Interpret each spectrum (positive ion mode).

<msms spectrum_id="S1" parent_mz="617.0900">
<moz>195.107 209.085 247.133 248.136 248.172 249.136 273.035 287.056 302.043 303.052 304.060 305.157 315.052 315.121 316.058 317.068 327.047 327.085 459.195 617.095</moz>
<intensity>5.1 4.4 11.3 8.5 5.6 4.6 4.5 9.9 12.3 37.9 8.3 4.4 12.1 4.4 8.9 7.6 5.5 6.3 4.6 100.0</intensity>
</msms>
C31H21O14+; most likely C31H20O14 as [M+H]+. No structure assigned. Estimated probability 0.81. Elutes at 684 s.
Ranked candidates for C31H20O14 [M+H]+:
  O=c1c(O)c(-c2ccc(O)c(OCOc3cc(-c4oc5cc(O)cc(O)c5c(=O)c4O)ccc3O)c2)oc2cc(O)cc(O)c12: 18%
  COc1cc(-c2oc3cc(O)cc(O)c3c(=O)c2O)ccc1OOc1ccc(-c2oc3cc(O)cc(O)c3c(=O)c2O)cc1O (in silico): 4%
  none of these: 78%
Annotated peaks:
  617.095 = C31H21O14+ (precursor)
  287.056 = C15H11O6+

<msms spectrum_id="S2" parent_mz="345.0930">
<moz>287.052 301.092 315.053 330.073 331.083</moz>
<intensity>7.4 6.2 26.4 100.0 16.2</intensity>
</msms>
Best ion formula, uncertain: C18H17O7+. This scan alone may not settle the call. Estimated probability 0.50. Elutes at 763 s.
Ranked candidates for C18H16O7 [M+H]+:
  Eupatilin, COc1ccc(-c2cc(=O)c3c(O)c(OC)c(O)cc3o2)cc1OC: 14%
  none of these: 86%
Annotated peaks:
  331.083 = C17H15O7+ (CH2 lost)
  315.053 = C16H11O7+ (C2H6 lost)
  287.052 = C15H11O6+ (C3H6O lost)

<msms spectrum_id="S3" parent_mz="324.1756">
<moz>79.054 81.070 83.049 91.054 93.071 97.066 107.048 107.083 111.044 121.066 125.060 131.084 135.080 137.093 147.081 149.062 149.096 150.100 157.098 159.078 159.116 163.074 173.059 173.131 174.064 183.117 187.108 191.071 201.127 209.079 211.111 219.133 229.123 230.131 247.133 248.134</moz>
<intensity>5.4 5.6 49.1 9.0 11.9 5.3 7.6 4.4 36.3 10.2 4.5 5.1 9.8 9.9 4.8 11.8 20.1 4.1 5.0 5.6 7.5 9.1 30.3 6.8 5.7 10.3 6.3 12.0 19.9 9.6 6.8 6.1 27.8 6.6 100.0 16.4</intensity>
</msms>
C17H26NO5+; most likely C17H22O5 as [M+NH4]+. No structure assigned. Estimated probability 0.77. Elutes at 684 s.
Annotated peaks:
  247.133 = C15H19O3+ (C2H7NO2 lost)
  229.123 = C15H17O2+ (C2H9NO3 lost)
  211.111 = C15H15O+
  209.079 = C11H13O4+
  201.127 = C14H17O+
  191.071 = C11H11O3+
  183.117 = C14H15+
  173.131 = C13H17+
  173.059 = C11H9O2+
  163.074 = C10H11O2+
  159.116 = C12H15+
  149.096 = C10H13O+
  147.081 = C10H11O+
  135.080 = C9H11O+
  131.084 = C10H11+
  125.060 = C7H9O2+
  121.066 = C8H9O+
  111.044 = C6H7O2+
  107.048 = C7H7O+
  97.066 = C6H9O+
  93.071 = C7H9+
  91.054 = C7H7+
  83.049 = C5H7O+
  81.070 = C6H9+
  79.054 = C6H7+

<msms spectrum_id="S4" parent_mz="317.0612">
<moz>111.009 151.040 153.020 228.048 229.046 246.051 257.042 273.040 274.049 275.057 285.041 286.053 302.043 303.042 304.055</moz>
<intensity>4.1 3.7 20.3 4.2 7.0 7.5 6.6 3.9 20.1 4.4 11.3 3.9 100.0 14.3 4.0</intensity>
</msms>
Best ion formula, uncertain: C16H13O7+. Estimated probability 0.80. Elutes at 582 s.
Annotated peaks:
  285.041 = C15H9O6+ (CH4O lost)
  275.057 = C14H11O6+ (C2H2O lost)
  257.042 = C14H9O5+ (C2H4O2 lost)
  153.020 = C7H5O4+
  111.009 = C5H3O3+

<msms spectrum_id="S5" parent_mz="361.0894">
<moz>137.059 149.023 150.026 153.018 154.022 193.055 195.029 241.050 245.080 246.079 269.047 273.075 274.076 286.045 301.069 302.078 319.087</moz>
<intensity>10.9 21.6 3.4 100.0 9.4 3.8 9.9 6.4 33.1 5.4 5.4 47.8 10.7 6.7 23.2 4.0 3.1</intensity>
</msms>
[M+H]+ of C18H16O8; probably COc1ccc(C2Oc3cc(O)cc(O)c3C(=O)C2OC(C)=O)cc1O or a near isomer. Class: Flavonoids. Estimated probability 0.86. Elutes at 594 s.
Ranked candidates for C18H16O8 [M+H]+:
  COc1ccc(C2Oc3cc(O)cc(O)c3C(=O)C2OC(C)=O)cc1O: 25%
  COc1cc(C2Oc3cc(O)cc(O)c3C(=O)C2OC(C)=O)ccc1O: 15%
  none of these: 60%
Annotated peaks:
  301.069 = C16H13O6+ (C2H4O2 lost)
  273.075 = C15H13O5+ (C3H4O3 lost)
  269.047 = C15H9O5+ (C3H8O3 lost)
  245.080 = C14H13O4+
  241.050 = C14H9O4+
  195.029 = C9H7O5+
  153.018 = C7H5O4+
  149.023 = C8H5O3+
  137.059 = C8H9O2+

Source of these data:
Sample origin: Eremophila saligna
MS platform: micrOTOF-Q II
Preparation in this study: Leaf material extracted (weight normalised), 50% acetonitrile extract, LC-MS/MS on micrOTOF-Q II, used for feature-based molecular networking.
Setting: eremean
Phylogenetic clade: ag
Material: leaf extract
Project: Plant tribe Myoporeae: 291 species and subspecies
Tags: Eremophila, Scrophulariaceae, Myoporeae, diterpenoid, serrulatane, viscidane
